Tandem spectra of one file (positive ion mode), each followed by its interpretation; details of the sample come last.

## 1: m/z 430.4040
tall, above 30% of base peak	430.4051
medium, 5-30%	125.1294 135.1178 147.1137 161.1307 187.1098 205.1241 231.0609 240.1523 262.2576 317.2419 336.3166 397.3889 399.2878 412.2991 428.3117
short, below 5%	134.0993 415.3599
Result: Best ion formula, uncertain: C29H52NO+. This scan alone may not settle the call. RT 594 s.

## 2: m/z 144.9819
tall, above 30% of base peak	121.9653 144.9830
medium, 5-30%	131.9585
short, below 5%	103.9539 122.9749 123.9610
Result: Reads as inorganic or metal-containing ion. RT 595 s.

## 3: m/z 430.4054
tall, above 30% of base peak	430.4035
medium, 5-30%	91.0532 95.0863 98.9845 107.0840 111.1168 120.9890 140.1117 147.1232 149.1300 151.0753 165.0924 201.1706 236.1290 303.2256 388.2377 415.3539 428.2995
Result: Best ion formula, uncertain: C29H52NO+. This scan alone may not settle the call. RT 596 s.

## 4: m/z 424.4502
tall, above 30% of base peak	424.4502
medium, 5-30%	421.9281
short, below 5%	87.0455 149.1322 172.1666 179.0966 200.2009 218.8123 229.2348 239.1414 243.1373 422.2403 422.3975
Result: Best ion formula, uncertain: C28H58NO+. This scan alone may not settle the call. RT 597 s.

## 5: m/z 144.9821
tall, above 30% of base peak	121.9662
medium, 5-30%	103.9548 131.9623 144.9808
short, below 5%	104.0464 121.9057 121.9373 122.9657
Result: Reads as inorganic or metal-containing ion. RT 598 s.

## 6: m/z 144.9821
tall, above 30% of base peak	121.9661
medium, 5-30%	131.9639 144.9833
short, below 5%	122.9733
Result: Best ion formula, uncertain: C5H2N2NaS+. This spectrum alone may not be enough to confirm it. Some main peaks are unassigned, so the spectrum may be mixed. RT 598 s.

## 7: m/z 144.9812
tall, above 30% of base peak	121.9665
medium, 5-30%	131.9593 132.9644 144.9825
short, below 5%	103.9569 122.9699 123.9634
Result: Reads as inorganic or metal-containing ion. RT 599 s.

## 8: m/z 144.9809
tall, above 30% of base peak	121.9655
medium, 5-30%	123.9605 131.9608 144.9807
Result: Reads as inorganic or metal-containing ion. RT 600 s.

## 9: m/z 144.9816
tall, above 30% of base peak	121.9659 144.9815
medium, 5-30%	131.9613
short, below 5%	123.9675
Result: Reads as inorganic or metal-containing ion. RT 604 s.

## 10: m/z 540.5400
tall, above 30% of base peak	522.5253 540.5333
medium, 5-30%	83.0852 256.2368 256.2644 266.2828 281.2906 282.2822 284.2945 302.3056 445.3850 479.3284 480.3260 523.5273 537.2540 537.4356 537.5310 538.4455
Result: Neutral losses: H2O to 522.5253. Low-mass fragments fit 83.0852 C6H11+. No formula scored well. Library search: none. RT 606 s.

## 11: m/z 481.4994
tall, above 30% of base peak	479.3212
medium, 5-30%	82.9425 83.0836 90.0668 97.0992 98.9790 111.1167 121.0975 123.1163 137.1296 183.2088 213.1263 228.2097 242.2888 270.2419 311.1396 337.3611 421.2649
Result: Low-mass fragments fit 123.1163 C9H15+, 111.1167 C8H15+. No formula scored well. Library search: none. RT 611 s.

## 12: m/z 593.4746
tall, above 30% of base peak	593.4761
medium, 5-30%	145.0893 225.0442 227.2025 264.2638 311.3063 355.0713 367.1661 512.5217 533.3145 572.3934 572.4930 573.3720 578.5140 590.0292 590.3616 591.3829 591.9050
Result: Best ion formula, uncertain: C36H65O6+. This scan alone may not settle the call. RT 612 s.

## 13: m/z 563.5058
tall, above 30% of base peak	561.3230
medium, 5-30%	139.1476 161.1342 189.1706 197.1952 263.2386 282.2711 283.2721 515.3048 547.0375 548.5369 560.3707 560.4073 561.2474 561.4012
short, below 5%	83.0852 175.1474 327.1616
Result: Ion formula C36H67O4+; adduct and structure open. This scan alone may not settle the call. Some main peaks are unassigned, so the spectrum may be mixed. RT 614 s.

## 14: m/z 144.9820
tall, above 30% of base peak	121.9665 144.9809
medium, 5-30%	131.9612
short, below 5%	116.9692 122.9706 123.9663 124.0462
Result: Reads as inorganic or metal-containing ion. RT 614 s.

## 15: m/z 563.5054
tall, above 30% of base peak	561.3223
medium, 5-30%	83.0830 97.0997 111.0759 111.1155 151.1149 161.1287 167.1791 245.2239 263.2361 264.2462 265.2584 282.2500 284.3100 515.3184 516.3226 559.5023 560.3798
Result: Best ion formula, uncertain: C36H67O4+. This scan alone may not settle the call. Some main peaks are unassigned, so the spectrum may be mixed. RT 615 s.

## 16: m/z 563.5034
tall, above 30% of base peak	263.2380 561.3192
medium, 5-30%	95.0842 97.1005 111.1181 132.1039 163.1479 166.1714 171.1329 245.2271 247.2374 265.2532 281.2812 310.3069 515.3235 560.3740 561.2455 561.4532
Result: Best ion formula, uncertain: C36H67O4+. RT 616 s.

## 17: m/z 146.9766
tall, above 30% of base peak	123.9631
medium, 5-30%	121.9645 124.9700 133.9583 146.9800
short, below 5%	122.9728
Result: Reads as inorganic or metal-containing ion. RT 616 s.

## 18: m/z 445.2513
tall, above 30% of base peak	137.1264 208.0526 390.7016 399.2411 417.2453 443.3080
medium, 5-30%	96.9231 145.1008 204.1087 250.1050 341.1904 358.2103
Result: Best ion formula, uncertain: C28H33N2O3+. This scan alone may not settle the call. RT 617 s.

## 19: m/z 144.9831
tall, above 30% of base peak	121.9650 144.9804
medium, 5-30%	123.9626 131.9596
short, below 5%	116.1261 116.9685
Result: Best ion formula, uncertain: C5H2N2NaS+. This scan alone may not settle the call. Some main peaks are unassigned, so the spectrum may be mixed. RT 618 s.

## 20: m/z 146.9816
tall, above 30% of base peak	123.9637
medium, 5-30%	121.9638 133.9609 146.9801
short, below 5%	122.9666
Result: Reads as inorganic or metal-containing ion. RT 620 s.

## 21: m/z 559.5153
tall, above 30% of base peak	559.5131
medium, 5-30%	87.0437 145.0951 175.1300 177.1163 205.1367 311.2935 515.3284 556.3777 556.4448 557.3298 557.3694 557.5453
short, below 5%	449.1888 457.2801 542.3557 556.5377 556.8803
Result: Best ion formula, uncertain: C34H68N2NaO2+. Another ion of the same compound would help confirm this. RT 621 s.

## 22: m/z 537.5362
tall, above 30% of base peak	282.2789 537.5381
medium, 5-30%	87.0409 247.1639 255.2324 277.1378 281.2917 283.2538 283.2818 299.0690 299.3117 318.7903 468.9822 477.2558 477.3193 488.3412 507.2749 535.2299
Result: C34H69N2O2+; most likely C34H68N2O2 as [M+H]+. No structure assigned. Likely class: Fatty Acyls. RT 621 s.
Assigned peaks: 537.5381 C34H69N2O2+ precursor | 282.2789 C18H36NO+ | 255.2324 C16H31O2+
Ranked candidates for C34H68N2O2 [M+H]+: N-[2-(hexadecanoylamino)ethyl]hexadecanamide, CCCCCCCCCCCCCCCC(=O)NCCNC(=O)CCCCCCCCCCCCCCC: 0.37 | 2-hexyl-N-[2-(2-hexyldecanoylamino)ethyl]decanamide, CCCCCCCCC(CCCCCC)C(=O)NCCNC(=O)C(CCCCCC)CCCCCCCC: 0.04 | N-[1-(hexadecanoylamino)ethyl]hexadecanamide, CCCCCCCCCCCCCCCC(=O)NC(C)NC(=O)CCCCCCCCCCCCCCC: 0.03 | not listed: 0.56

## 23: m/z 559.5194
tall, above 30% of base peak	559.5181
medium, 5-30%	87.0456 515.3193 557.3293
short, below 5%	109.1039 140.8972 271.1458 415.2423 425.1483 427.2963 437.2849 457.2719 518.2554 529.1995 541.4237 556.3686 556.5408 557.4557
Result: Best ion formula, uncertain: C34H68N2NaO2+. Another ion of the same compound would help confirm this. RT 622 s.

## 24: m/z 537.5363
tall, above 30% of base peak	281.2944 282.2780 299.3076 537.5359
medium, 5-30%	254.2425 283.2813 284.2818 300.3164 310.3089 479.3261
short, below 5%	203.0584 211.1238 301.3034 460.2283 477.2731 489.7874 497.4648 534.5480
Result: [M+H]+ of C34H68N2O2; a weak lead is N-[2-(hexadecanoylamino)ethyl]hexadecanamide, CCCCCCCCCCCCCCCC(=O)NCCNC(=O)CCCCCCCCCCCCCCC or something close to it. Likely class: Fatty Acyls. RT 622 s.
Assigned peaks: 537.5359 C34H69N2O2+ precursor | 310.3089 C20H40NO+ | 282.2780 C18H36NO+ | 281.2944 C18H37N2+
Ranked candidates for C34H68N2O2 [M+H]+: N-[2-(hexadecanoylamino)ethyl]hexadecanamide, CCCCCCCCCCCCCCCC(=O)NCCNC(=O)CCCCCCCCCCCCCCC: 0.68 | not listed: 0.32

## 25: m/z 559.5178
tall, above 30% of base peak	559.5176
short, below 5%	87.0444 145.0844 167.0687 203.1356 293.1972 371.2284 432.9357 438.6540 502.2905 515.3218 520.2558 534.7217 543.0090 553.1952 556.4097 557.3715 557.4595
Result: Best ion formula, uncertain: C34H68N2NaO2+. Another ion of the same compound would help confirm this. RT 623 s.

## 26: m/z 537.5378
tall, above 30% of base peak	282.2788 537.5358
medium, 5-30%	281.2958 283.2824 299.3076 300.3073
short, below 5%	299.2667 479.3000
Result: C34H69N2O2+; most likely C34H68N2O2 as [M+H]+. No structure assigned. This scan alone may not settle the call. RT 623 s.
Assigned peaks: 537.5358 C34H69N2O2+ precursor | 282.2788 C18H36NO+ | 281.2958 C18H37N2+
Ranked candidates for C34H68N2O2 [M+H]+: N-[2-(hexadecanoylamino)ethyl]hexadecanamide, CCCCCCCCCCCCCCCC(=O)NCCNC(=O)CCCCCCCCCCCCCCC: 0.45 | not listed: 0.55

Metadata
Species: Homo sapiens
Acquired on: maXis
Study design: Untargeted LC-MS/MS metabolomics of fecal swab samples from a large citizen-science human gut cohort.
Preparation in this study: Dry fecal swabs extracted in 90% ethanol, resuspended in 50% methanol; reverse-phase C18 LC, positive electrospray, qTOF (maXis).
Material: feces
Clinical group: unhealthy (not otherwise specified)
Extract: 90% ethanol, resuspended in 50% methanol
Study: AmericanGut3K dataset
Accession: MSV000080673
